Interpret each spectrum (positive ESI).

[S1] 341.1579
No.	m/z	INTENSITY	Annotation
1	341.157	100	precursor
2	197.078	19	C8H14NaO4+
3	253.141	16	C12H22NaO4+
4	209.078	11	C9H14NaO4+
5	183.063	5	C7H12NaO4+
6	323.146	5	C15H24NaO6+
7	235.131	4	C12H20NaO3+
8	199.115	3
9	97.065	3	C6H9O+
10	181.084	3	C8H14NaO3+
11	139.037	2	C5H8NaO3+
12	198.112	2
13	123.042	1	C5H8NaO2+
14	295.152	1	C14H24NaO5+
15	253.114	1
16	237.111	1	C11H18NaO4+
17	101.060	1	C5H9O2+
18	130.086	1
19	137.058	1	C6H10NaO2+
20	139.076	1	C8H11O2+
21	109.065	1	C7H9O+
22	72.081	1
ID: Ion formula probably C15H26NaO7+. Retention time: 4.0 min.

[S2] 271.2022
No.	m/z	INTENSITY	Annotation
1	271.202	100	precursor
2	230.154	16
3	225.196	11	C13H25N2O+
4	99.092	10	C5H11N2+
5	115.123	5	C6H15N2+
6	197.079	3
7	202.122	2
8	170.081	1	C8H12NO3+
9	253.191	1	C14H25N2O2+
10	97.065	1	C6H9O+
11	111.081	1	C7H11O+
12	101.060	1	C5H9O2+
13	109.065	1	C7H9O+
14	109.101	1	C8H13+
15	137.058	1
16	137.096	1
17	113.060	1	C6H9O2+
18	142.087	1	C7H12NO2+
19	95.086	1	C7H11+
20	123.081	1
21	69.070	1	C5H9+
22	125.096	1
ID: Ion formula probably C14H27N2O3+. Retention time: 4.0 min.
Candidates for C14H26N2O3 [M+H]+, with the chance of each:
  6-(2-oxo-5-pentylimidazolidin-4-yl)hexanoic acid, CCCCCC1NC(=O)NC1CCCCCC(=O)O: 22%
  5-(4-ethylpiperazin-1-yl)-5-oxo-2-propan-2-ylpentanoic acid, CCN1CCN(C(=O)CCC(C(=O)O)C(C)C)CC1: 3%
  something else: 75%

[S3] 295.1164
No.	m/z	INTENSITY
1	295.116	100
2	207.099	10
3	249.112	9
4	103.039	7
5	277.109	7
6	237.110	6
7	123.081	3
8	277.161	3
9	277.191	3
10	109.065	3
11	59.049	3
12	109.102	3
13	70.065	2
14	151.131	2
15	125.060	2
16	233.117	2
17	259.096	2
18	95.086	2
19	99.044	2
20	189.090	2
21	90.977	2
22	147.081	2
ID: By mass alone: 125.060 C7H9O2+, 109.102 C8H13+, 109.065 C7H9O+, 103.039 C4H7O3+, 99.044 C5H7O2+, 95.086 C7H11+, 70.065 C4H8N+, 59.049 C3H7O+. No formula scored well. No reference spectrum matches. Retention time: 4.0 min.

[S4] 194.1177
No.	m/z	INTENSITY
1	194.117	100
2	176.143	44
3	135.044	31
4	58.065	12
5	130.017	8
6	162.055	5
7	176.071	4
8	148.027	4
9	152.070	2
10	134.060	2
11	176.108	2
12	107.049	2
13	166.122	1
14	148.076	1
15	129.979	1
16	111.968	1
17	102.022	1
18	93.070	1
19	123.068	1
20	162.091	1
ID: Ion C11H16NO2+, likely [M+H]+ of C11H15NO2; structure open. Retention time: 4.1 min.

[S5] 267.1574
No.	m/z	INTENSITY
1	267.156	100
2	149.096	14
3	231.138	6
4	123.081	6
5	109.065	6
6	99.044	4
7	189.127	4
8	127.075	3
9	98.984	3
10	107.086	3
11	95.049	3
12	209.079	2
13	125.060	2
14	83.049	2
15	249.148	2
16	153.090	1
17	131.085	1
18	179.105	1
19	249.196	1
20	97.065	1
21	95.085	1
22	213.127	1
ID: By mass alone: 149.096 C10H13O+, 127.075 C7H11O2+, 125.060 C7H9O2+, 109.065 C7H9O+, 107.086 C8H11+, 99.044 C5H7O2+, 97.065 C6H9O+, 95.085 C7H11+, 95.049 C6H7O+, 83.049 C5H7O+. No formula scored well. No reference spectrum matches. Retention time: 4.1 min.

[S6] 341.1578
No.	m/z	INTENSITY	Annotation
1	341.157	100	precursor
2	209.079	23	C9H14NaO4+
3	197.078	14	C8H14NaO4+
4	253.141	13	C12H22NaO4+
5	183.063	11	C7H12NaO4+
6	181.083	7	C8H14NaO3+
7	323.146	4	C15H24NaO6+
8	235.131	3	C12H20NaO3+
9	97.065	3	C6H9O+
10	99.044	2	C5H7O2+
11	139.075	2	C8H11O2+
12	123.041	2	C5H8NaO2+
13	300.121	2
14	109.065	2	C7H9O+
15	121.101	2
16	130.086	2
17	270.068	2
18	70.065	2
19	256.041	2
20	191.069	1	C9H12NaO3+
21	311.109	1
22	67.055	1	C5H7+
ID: Ion formula probably C15H26NaO7+. Retention time: 4.1 min.

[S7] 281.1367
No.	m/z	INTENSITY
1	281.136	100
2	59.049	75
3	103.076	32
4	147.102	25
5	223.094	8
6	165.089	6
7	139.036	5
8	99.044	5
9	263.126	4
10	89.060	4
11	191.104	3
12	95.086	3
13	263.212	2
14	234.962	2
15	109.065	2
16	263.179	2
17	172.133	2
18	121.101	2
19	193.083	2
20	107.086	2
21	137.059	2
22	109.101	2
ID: By mass alone: 147.102 C7H15O3+, 103.076 C5H11O2+, 99.044 C5H7O2+, 59.049 C3H7O+. No formula scored well. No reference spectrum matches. Retention time: 4.1 min.

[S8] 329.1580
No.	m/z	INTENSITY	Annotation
1	329.156	100	precursor
2	197.078	18	C8H14NaO4+
3	311.175	13
4	183.062	12	C7H12NaO4+
5	113.071	11
6	255.121	11	C11H20NaO5+
7	123.042	8	C5H8NaO2+
8	137.057	7	C6H10NaO2+
9	181.084	6	C8H14NaO3+
10	80.023	3
11	269.135	3
12	83.011	2	C2H4NaO2+
13	125.021	2	C4H6NaO3+
14	95.047	2	C4H8NaO+
15	123.081	2
16	97.065	2	C6H9O+
17	258.170	2
18	98.985	2
19	212.165	2
20	171.102	2	C9H15O3+
21	125.096	2
22	138.065	1
ID: Ion formula probably C14H26NaO7+. This ion alone may not settle the call. Retention time: 4.2 min.

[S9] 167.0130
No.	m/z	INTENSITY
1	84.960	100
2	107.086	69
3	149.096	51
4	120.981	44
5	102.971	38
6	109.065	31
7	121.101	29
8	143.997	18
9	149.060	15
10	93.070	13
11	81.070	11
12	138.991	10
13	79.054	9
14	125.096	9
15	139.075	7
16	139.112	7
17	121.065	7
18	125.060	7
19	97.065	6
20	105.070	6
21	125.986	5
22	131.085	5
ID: Likely inorganic or metal-containing ion. A better scan would help confirm this. Retention time: 4.3 min.

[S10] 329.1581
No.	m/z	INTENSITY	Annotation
1	329.157	100	precursor
2	197.078	16	C8H14NaO4+
3	183.063	12	C7H12NaO4+
4	255.121	12	C11H20NaO5+
5	123.042	9	C5H8NaO2+
6	137.057	8	C6H10NaO2+
7	181.083	8	C8H14NaO3+
8	80.023	5
9	311.140	4
10	95.047	4	C4H8NaO+
11	269.134	4
12	138.065	3
13	98.985	3
14	125.021	2	C4H6NaO3+
15	83.011	2	C2H4NaO2+
16	97.065	2	C6H9O+
17	195.099	2	C9H16NaO3+
18	109.065	2	C7H9O+
19	81.070	2	C6H9+
20	111.081	2	C7H11O+
21	123.081	2
22	115.075	2	C6H11O2+
ID: Ion C14H26NaO7+, likely [M+Na]+ of C14H26O7; structure open. Retention time: 4.3 min.

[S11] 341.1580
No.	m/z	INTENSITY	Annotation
1	341.157	100	precursor
2	209.078	28	C9H14NaO4+
3	183.063	13	C7H12NaO4+
4	253.141	9	C12H22NaO4+
5	181.083	8	C8H14NaO3+
6	197.079	8	C8H14NaO4+
7	169.086	8	C9H13O3+
8	109.102	4	C8H13+
9	123.042	3	C5H8NaO2+
10	323.146	3	C15H24NaO6+
11	323.234	3
12	97.065	3	C6H9O+
13	111.044	3	C6H7O2+
14	95.086	3	C7H11+
15	99.044	3	C5H7O2+
16	123.081	3
17	127.075	2	C7H11O2+
18	235.130	2	C12H20NaO3+
19	111.005	2	C3H4NaO3+
20	139.075	2	C8H11O2+
21	137.058	2	C6H10NaO2+
22	267.121	2	C12H20NaO5+
ID: Ion formula probably C15H26NaO7+. Retention time: 4.3 min.

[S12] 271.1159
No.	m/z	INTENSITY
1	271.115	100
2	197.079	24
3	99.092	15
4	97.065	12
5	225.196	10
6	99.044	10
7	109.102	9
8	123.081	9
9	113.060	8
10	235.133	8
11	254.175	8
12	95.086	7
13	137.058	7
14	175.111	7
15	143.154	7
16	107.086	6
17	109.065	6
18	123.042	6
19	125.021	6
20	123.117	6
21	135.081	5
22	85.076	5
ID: By mass alone: 135.081 C9H11O+, 123.117 C9H15+, 113.060 C6H9O2+, 109.102 C8H13+, 109.065 C7H9O+, 107.086 C8H11+, 99.092 C5H11N2+, 99.044 C5H7O2+, 97.065 C6H9O+, 95.086 C7H11+, 85.076 C4H9N2+. No formula scored well. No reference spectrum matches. Retention time: 4.3 min.

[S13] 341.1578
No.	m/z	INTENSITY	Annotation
1	341.157	100	precursor
2	209.078	35	C9H14NaO4+
3	183.063	12	C7H12NaO4+
4	181.084	8	C8H14NaO3+
5	253.142	4	C12H22NaO4+
6	123.042	3	C5H8NaO2+
7	197.078	3	C8H14NaO4+
8	323.147	3	C15H24NaO6+
9	97.065	2	C6H9O+
10	138.065	2
11	109.065	2	C7H9O+
12	253.177	2	C13H26NaO3+
13	235.131	2	C12H20NaO3+
14	139.075	2	C8H11O2+
15	197.115	2	C9H18NaO3+
16	123.081	2
17	267.121	1	C12H20NaO5+
18	193.121	1	C10H18NaO2+
19	111.081	1
20	253.105	1
21	95.086	1
22	223.094	1
ID: Ion C15H26NaO7+, likely [M+Na]+ of C15H26O7; structure open. Retention time: 4.4 min.

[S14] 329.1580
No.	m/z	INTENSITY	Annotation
1	329.157	100	precursor
2	255.120	29	C11H20NaO5+
3	183.063	19	C7H12NaO4+
4	123.042	18	C5H8NaO2+
5	197.078	16	C8H14NaO4+
6	137.057	16	C6H10NaO2+
7	181.083	9	C8H14NaO3+
8	80.023	7
9	138.065	6
10	95.047	6	C4H8NaO+
11	271.211	4
12	125.021	4	C4H6NaO3+
13	98.984	4
14	209.097	3
15	123.081	2
16	95.086	2	C7H11+
17	311.241	2
18	113.060	2	C6H9O2+
19	109.065	2	C7H9O+
20	294.142	2
21	121.063	2	C6H10NaO+
22	253.200	2
ID: Ion C14H26NaO7+, likely [M+Na]+ of C14H26O7; structure open. Retention time: 4.5 min.

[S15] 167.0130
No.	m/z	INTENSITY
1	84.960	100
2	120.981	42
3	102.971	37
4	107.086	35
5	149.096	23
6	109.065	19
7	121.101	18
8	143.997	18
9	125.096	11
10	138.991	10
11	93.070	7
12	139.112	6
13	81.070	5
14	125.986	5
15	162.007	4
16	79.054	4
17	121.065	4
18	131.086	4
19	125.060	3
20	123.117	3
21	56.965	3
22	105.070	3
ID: Likely inorganic or metal-containing ion. A better scan would help confirm this. Retention time: 4.5 min.

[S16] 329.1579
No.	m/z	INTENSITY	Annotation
1	329.157	100	precursor
2	255.120	32	C11H20NaO5+
3	183.063	25	C7H12NaO4+
4	197.078	19	C8H14NaO4+
5	137.057	18	C6H10NaO2+
6	123.042	17	C5H8NaO2+
7	311.177	9
8	113.071	9
9	181.083	8	C8H14NaO3+
10	95.047	7	C4H8NaO+
11	138.065	7
12	80.023	6
13	271.210	5
14	125.021	4	C4H6NaO3+
15	121.063	4	C6H10NaO+
16	113.060	4	C6H9O2+
17	165.052	4	C7H10NaO3+
18	288.121	3
19	109.065	3	C7H9O+
20	121.101	3
21	197.115	3	C9H18NaO3+
22	97.065	3	C6H9O+
ID: Ion C14H26NaO7+, likely [M+Na]+ of C14H26O7; structure open. Retention time: 4.6 min.

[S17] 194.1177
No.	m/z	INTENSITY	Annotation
1	194.117	100	precursor
2	135.044	33	C8H7O2+
3	58.065	11	C3H8N+
4	130.017	7
5	176.143	6
6	148.027	3
7	166.122	2	C10H16NO+
8	176.106	2	C11H14NO+
9	176.070	2
10	107.049	2	C7H7O+
11	153.033	1
12	111.985	1
13	123.068	1
14	162.092	1
15	135.117	1
16	120.033	1
17	148.112	1
ID: Tentatively (4-carboxyphenyl)methyl-trimethylazanium, C[N+](C)(C)Cc1ccc(C(=O)O)cc1 or a related isomer (C11H16NO2, [M]+). Retention time: 4.6 min.
Candidates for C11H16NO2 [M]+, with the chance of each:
  (4-carboxyphenyl)methyl-trimethylazanium, C[N+](C)(C)Cc1ccc(C(=O)O)cc1: 33%
  (3-carboxyphenyl)methyl-trimethylazanium, C[N+](C)(C)Cc1cccc(C(=O)O)c1: 6%
  something else: 61%

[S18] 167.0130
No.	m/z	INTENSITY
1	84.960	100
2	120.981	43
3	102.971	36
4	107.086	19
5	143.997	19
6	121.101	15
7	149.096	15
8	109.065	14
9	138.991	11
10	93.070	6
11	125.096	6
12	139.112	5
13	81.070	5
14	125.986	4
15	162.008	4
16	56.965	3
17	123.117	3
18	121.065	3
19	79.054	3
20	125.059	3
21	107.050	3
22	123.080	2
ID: Likely calcium adduct ion: CaC5H7N2O2+. Retention time: 4.6 min.

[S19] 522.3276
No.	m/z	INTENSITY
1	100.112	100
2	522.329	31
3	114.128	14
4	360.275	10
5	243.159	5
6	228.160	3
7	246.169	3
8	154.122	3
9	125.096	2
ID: Losses from the precursor: C6H10O5 to 360.275. Candidate ion formulas, none certain: C25H48NO10+ (score 0.74, explains 86%); C29H48NO5S+ (score 0.12, explains 86%). Assuming C25H48NO10+: fragments: 360.275 C19H38NO5+, 243.159 C13H23O4+. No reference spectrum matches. Retention time: 4.6 min.

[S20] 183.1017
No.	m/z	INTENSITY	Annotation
1	123.081	100
2	99.044	62	C5H7O2+
3	183.102	52	precursor
4	113.964	38
5	131.974	37
6	95.086	32	C7H11+
7	165.091	31	C10H13O2+
8	109.065	30	C7H9O+
9	125.060	27	C7H9O2+
10	137.096	25
11	151.075	24	C9H11O2+
12	159.969	20
13	155.107	17	C9H15O2+
14	123.117	17
15	127.075	12	C7H11O2+
16	93.070	12	C7H9+
17	97.065	11	C6H9O+
18	119.086	11	C9H11+
19	147.081	10	C10H11O+
20	81.070	10	C6H9+
21	71.049	9	C4H7O+
22	107.086	9	C8H11+
ID: Ion C10H15O3+, likely [M+H]+ of C10H14O3; structure open. Retention time: 4.7 min.

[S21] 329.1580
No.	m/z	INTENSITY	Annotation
1	329.158	100	precursor
2	255.120	28	C11H20NaO5+
3	183.063	17	C7H12NaO4+
4	197.078	16	C8H14NaO4+
5	123.042	15	C5H8NaO2+
6	137.057	15	C6H10NaO2+
7	181.084	8	C8H14NaO3+
8	80.024	6
9	97.066	6	C6H9O+
10	98.985	5
11	138.065	5
12	95.047	3	C4H8NaO+
13	123.081	3
14	311.240	3
15	125.097	3
16	95.086	3	C7H11+
17	173.097	2	C12H13O+
18	312.149	2
19	125.021	2	C4H6NaO3+
20	288.056	2
21	139.076	2	C8H11O2+
22	81.070	2	C6H9+
ID: Ion C14H26NaO7+, likely [M+Na]+ of C14H26O7; structure open. Retention time: 4.7 min.

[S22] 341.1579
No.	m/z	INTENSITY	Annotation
1	341.157	100	precursor
2	209.078	14	C9H14NaO4+
3	183.063	8	C7H12NaO4+
4	181.084	4	C8H14NaO3+
5	99.044	4	C5H7O2+
6	123.042	4	C5H8NaO2+
7	253.141	3	C12H22NaO4+
8	197.078	3	C8H14NaO4+
9	323.147	3	C15H24NaO6+
10	207.138	3	C13H19O2+
11	123.081	2
12	137.096	2
13	139.075	2	C8H11O2+
14	97.065	2	C6H9O+
15	179.106	2
16	109.101	2	C8H13+
17	121.102	2
18	95.086	2	C7H11+
19	323.236	2
20	155.067	2	C6H12NaO3+
21	193.084	2	C9H14NaO3+
22	237.110	2	C11H18NaO4+
ID: Ion formula probably C15H26NaO7+. Retention time: 4.7 min.

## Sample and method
Listed for the study as a whole: environmental samples, Synechococcus
Mass spectrometer: Q Exactive
Study design: An interlaboratory ring trial of non-targeted LC-MS/MS for dissolved organic matter. Seawater DOM extract was mixed with different proportions of Synechococcus algal extract and compared with an algae-only sample and a process blank with standards.
Sample: method: positive mode, Q Exactive, MS2 DDA; material: Synechococcus algae extract only
Title: DOM LCMS Interlab Ring Trial - Lab 2
Tags: Interlab DOM LCMS ring trial
